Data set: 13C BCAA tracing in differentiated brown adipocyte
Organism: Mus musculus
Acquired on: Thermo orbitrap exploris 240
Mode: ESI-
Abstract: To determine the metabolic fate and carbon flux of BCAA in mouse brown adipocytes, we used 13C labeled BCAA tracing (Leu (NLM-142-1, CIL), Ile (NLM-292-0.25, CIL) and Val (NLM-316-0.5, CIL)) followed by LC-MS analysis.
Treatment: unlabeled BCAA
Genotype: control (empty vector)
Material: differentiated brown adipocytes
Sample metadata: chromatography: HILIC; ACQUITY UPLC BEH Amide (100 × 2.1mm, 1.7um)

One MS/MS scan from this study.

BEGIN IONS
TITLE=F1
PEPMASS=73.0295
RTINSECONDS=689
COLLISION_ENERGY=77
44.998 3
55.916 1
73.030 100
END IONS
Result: Precursor loses C2H4 to 44.998. Ion formula C3H5O2-; adduct and structure open. This scan alone may not settle the call.
Structure candidates for C3H6O2 [M-H]-, most likely first: propionate, CCC(=O)O (0.26) | none of these (0.74)
